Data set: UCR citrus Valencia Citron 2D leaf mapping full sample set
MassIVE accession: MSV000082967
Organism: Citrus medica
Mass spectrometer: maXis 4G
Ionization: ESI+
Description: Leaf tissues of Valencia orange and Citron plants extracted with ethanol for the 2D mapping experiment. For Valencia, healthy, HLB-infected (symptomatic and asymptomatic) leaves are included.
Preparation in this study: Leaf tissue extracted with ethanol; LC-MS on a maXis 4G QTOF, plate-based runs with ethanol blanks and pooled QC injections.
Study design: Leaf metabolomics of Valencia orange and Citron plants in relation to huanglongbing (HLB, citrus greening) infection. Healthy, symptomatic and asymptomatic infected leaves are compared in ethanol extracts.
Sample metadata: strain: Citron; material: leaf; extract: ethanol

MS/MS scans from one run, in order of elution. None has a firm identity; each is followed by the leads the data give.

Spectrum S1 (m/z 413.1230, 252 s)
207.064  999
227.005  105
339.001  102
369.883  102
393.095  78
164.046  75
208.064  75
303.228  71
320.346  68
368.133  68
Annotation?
C22H21O8+; most likely C11H10O4 as [2M+H]+. No structure assigned. Another ion of the same compound would help confirm this.
Peak assignments: 207.064: C11H11O4+

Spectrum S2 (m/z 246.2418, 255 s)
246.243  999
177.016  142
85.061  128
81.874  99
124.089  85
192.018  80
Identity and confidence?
Ion formula probably C14H32NO2+. A better scan would help confirm this.

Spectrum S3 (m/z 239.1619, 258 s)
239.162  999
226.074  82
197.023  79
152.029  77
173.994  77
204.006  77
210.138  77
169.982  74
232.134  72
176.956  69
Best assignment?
The ion is C12H24NaO3+. Another ion of the same compound would help confirm this.

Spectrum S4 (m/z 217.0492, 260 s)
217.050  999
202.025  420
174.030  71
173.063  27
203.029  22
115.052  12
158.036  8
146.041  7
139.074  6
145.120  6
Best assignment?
The ion is C12H9O4+. Likely class: Coumarins and derivatives. A better scan would help confirm this.

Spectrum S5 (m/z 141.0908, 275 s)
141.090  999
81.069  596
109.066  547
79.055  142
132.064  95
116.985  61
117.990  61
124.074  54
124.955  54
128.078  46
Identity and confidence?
The ion is C8H13O2+. A better scan would help confirm this.
Peak assignments: 79.055: C6H7+ (loss of C2H6O2); 81.069: C6H9+ (loss of C2H4O2); 109.066: C7H9O+ (loss of CH4O); 141.090: C8H13O2+ (precursor)

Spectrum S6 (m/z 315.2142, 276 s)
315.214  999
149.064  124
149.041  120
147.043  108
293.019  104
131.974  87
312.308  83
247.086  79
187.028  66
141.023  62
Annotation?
The ion is C15H32NaO5+. Another ion of the same compound would help confirm this.

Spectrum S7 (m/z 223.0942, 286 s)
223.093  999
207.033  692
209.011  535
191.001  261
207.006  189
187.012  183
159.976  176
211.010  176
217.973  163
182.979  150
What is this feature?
Reads as siloxane background ion. A better scan would help confirm this.

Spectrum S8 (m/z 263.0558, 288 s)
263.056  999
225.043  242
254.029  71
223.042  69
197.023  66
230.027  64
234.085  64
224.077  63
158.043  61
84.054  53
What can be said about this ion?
Reads as siloxane background ion. A better scan would help confirm this.

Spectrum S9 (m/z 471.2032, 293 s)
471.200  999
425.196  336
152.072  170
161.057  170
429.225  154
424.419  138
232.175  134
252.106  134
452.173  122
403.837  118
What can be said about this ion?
Tentatively Limonin, CC1(C)OC2CC(=O)OCC23C1CC(=O)C1(C)C3CCC2(C)C(c3ccoc3)OC(=O)C3OC321 or a related isomer (C26H30O8, [M+H]+).

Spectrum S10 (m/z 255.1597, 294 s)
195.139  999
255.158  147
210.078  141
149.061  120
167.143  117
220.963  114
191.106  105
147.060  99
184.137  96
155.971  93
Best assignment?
Ion formula probably C14H23O4+. This spectrum alone may not be enough to confirm it.

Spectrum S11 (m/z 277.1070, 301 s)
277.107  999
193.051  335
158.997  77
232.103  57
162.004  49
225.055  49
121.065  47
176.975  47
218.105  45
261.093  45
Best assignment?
Ion formula probably C15H17O5+.

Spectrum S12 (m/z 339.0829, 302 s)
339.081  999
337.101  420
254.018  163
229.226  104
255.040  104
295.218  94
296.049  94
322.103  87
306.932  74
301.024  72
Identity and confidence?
The ion is C17H16NaO6+. A better scan would help confirm this.

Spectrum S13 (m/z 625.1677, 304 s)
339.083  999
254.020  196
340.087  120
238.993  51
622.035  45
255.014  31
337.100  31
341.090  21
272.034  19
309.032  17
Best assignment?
C33H30NaO11+; most likely C33H30O11 as [M+Na]+. No structure assigned.
Candidates for C33H30O11 [M+Na]+, with the chance of each: COc1c2c(c(OCC3OC3(C)C)c3occc13)OC1(C=C2)OC(COc2c3ccoc3cc3oc(=O)ccc23)C(C)(C)O1 0.13; C=C(C)C(COc1c2occc2c(OC)c2ccc(=O)oc12)OC(C)(C)C(O)COc1c2ccoc2cc2oc(=O)ccc12 0.07; COc1c2ccoc2c(OCC2OC3(C=Cc4cc5ccoc5c(OCC5OC5(C)C)c4O3)OC2(C)C)c2oc(=O)ccc12 (in silico) 0.03; other 0.77

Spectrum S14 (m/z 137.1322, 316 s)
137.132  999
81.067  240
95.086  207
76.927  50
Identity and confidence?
The ion is C10H17+.

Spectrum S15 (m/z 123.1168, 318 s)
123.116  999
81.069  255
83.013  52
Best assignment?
The ion is C9H15+. A better scan would help confirm this.
Peak assignments: 81.069: C6H9+ (loss of C3H6); 123.116: C9H15+ (precursor)

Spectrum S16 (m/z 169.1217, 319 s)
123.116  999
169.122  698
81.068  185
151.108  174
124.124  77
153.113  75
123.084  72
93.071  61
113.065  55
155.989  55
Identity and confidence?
C10H17O2+; most likely C10H16O2 as [M+H]+. No structure assigned. A better scan would help confirm this.
Peak assignments: 123.116: C9H15+ (loss of CH2O2); 169.122: C10H17O2+ (precursor)
Candidates for C10H16O2 [M+H]+, with the chance of each: Geranic acid, CC(C)=CCCC(C)=CC(=O)O 0.35; CC1COC(=O)C2C(C)CCC12 0.10; Chrysanthemic acid, CC(C)=CC1C(C(=O)O)C1(C)C 0.07; 2-tert-butyl-4-methyl-2,3-dihydropyran-6-one, CC1=CC(=O)OC(C(C)(C)C)C1 0.03; 6,6-dimethyl-3-propan-2-ylideneoxan-2-one, CC(C)=C1CCC(C)(C)OC1=O 0.03; other 0.42

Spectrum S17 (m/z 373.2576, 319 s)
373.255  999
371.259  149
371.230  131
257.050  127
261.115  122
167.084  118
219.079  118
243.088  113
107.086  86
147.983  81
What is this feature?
Ion formula probably C18H38NaO6+. Another ion of the same compound would help confirm this.

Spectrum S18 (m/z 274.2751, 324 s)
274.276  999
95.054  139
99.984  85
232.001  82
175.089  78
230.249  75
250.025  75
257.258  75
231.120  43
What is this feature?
Ion formula probably C16H36NO2+.

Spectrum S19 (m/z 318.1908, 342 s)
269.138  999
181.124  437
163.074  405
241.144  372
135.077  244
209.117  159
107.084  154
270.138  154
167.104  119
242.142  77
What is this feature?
C15H28NO6+; most likely C15H24O6 as [M+NH4]+. No structure assigned. A better scan would help confirm this.
Peak assignments: 107.084: C8H11+; 163.074: C10H11O2+; 209.117: C12H17O3+; 241.144: C13H21O4+ (loss of C2H7NO2); 269.138: C14H21O5+ (loss of CH7NO)

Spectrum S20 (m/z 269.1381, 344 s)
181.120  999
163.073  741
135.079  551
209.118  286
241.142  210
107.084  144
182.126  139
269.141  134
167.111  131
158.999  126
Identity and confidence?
C14H21O5+; most likely C14H20O5 as [M+H]+. No structure assigned. A better scan would help confirm this.
Peak assignments: 107.084: C8H11+; 135.079: C9H11O+; 181.120: C11H17O2+ (loss of C3H4O3); 209.118: C12H17O3+ (loss of C2H4O2); 241.142: C13H21O4+ (loss of CO)

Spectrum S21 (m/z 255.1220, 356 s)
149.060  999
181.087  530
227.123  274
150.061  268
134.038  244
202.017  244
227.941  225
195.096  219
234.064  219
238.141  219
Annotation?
Ion formula probably C13H19O5+. Much of the strong signal is not assigned to this ion.

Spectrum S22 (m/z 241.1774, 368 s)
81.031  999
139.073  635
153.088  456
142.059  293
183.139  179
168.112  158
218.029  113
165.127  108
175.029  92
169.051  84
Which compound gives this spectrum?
Formula: undetermined. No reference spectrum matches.

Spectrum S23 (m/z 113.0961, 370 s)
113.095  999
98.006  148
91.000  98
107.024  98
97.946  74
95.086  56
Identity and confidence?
C7H13O+; most likely C7H12O as [M+H]+. No structure assigned.

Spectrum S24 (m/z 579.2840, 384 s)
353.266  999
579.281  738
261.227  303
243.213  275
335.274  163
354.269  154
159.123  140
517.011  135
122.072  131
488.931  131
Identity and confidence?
Ion formula probably C27H47O11S+. A better scan would help confirm this.

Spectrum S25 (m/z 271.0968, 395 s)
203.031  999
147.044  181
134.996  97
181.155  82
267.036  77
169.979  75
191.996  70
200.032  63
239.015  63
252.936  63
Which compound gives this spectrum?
The ion is C16H15O4+. Much of the strong signal is not assigned to this ion.

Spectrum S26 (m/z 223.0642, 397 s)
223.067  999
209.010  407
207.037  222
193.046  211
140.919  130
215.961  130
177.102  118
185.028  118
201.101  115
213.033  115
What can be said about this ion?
Reads as siloxane background ion. A better scan would help confirm this.

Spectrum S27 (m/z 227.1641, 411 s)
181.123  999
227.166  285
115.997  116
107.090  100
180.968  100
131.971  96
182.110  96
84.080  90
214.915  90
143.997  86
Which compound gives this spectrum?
Ion formula probably C13H23O3+.
Peak assignments: 181.123: C11H17O2+ (loss of C2H6O); 227.166: C13H23O3+ (precursor)
Candidates for C13H22O3 [M+H]+, with the chance of each: ethyl 6-(2-oxocyclopentyl)hexanoate, CCOC(=O)CCCCCC1CCCC1=O 0.14; other 0.86

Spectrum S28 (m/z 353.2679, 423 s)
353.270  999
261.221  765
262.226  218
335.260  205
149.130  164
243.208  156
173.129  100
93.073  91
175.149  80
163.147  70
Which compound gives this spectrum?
C21H37O4+; most likely C21H36O4 as [M+H]+. No structure assigned.
Peak assignments: 163.147: C12H19+; 175.149: C13H19+; 243.208: C18H27+; 261.221: C18H29O+ (loss of C3H8O3); 353.270: C21H37O4+ (precursor)

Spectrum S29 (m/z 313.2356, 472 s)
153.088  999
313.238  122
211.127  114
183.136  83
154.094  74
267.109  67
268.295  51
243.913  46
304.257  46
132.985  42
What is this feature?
Ion formula probably C18H33O4+. A better scan would help confirm this. Much of the strong signal is not assigned to this ion.

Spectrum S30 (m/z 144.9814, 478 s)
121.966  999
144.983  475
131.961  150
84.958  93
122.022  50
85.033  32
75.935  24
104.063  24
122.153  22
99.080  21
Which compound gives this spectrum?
Reads as inorganic or metal-containing ion.
